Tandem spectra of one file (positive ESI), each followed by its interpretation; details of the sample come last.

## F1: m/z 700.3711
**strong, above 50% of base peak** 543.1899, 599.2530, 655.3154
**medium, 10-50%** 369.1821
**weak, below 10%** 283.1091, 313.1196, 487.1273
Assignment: Tentative formulas, best first: C29H59NNaO16+ (score 0.11, explains 100%). Losses from the precursor: C2H7N to 655.3154. Observed at 918 s.

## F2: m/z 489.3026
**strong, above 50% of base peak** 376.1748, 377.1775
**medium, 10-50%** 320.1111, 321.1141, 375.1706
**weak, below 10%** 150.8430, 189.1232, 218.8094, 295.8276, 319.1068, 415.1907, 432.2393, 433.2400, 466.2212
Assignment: Ion formula probably C29H44O4P+. The selected precursor is its M+2 isotope peak. Observed at 924 s.

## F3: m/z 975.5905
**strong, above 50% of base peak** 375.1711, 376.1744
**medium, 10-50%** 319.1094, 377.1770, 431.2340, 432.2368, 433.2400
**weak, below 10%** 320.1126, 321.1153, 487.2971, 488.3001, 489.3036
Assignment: Ion formula probably C58H87O8P2+. The selected precursor is its M+2 isotope peak. Observed at 926 s.

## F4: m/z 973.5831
**strong, above 50% of base peak** 487.2677
**medium, 10-50%** 375.1553, 431.1827
**weak, below 10%** 263.1282 [C15H19O4+], 319.1837, 955.8754
Assignment: Ion formula probably C58H87O8P2+. A better scan would help confirm this. Confidence 0.82. Observed at 934 s.
Ranked candidates for C29H43O4P [2M+H]+: CC(C)(C)c1cc2c(c(C(C)(C)C)c1)OP(=O)(O)Oc1c(cc(C(C)(C)C)cc1C(C)(C)C)C2 (0.30); something else (0.70)

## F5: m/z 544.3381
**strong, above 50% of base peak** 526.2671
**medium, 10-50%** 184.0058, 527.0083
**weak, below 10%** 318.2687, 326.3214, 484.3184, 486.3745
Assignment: Ion formula C28H51NO7P+; adduct and structure open. A better scan would help confirm this. Much of the strong signal is not assigned to this ion. Observed at 935 s.

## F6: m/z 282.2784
**strong, above 50% of base peak** 282.2789 [precursor]
**medium, 10-50%** 95.0855 [C7H11+], 97.1012 [C7H13+], 111.1168 [C8H15+], 114.0912 [C6H12NO+], 128.1069 [C7H14NO+], 135.1167 [C10H15+], 149.1324 [C11H17+], 247.2419 [C18H31+], 265.2524 [C18H33O+]
**weak, below 10%** 100.0756 [C5H10NO+], 109.1011 [C8H13+], 121.1011 [C9H13+], 163.1480
Assignment: Tentatively the lipid FA 18:1 amide (C18H35NO, [M+H]+). Confidence 0.53. Observed at 938 s.

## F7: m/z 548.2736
**strong, above 50% of base peak** 505.2320 [C25H39NaO7P+]
**medium, 10-50%** 120.9659, 176.9921 [C3H7NaO5P+], 195.0025 [C3H9NaO6P+], 385.2730 [C25H37O3+], 407.2549 [C25H36NaO3+], 425.2650, 487.2209 [C25H37NaO6P+]
**weak, below 10%** 93.0697, 119.0854, 145.9974 [C2H6NNaO3P+], 164.0079 [C2H8NNaO4P+], 167.9795, 486.2075
Assignment: Likely the lipid LPE 22:6 (C27H44NO7P, [M+Na]+). Confidence 0.76. Observed at 940 s.

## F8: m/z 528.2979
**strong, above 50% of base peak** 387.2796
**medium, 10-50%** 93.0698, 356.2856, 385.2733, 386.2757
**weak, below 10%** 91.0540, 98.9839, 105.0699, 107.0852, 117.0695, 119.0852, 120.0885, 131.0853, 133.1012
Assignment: Losses from the precursor: C2H8NO4P to 387.2796. Low-mass fragments fit 133.1012 C10H13+, 131.0853 C10H11+, 119.0852 C9H11+, 117.0695 C9H9+, 107.0852 C8H11+, 105.0699 C8H9+, 93.0698 C7H9+, 91.0540 C7H7+. Observed at 944 s.

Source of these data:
Species: Mus musculus
Instrument: LTQ Orbitrap Velos
Study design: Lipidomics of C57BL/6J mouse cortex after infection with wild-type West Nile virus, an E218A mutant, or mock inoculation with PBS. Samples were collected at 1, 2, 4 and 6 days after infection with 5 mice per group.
Sample: method: LC-MS/MS lipidomics, positive mode, C18 150 mm; time: 1 days; material: brain cortex; extract: MPLEx chloroform/methanol, lipid phase; treatment: wild-type West Nile virus; strain: C57BL/6J
Dataset: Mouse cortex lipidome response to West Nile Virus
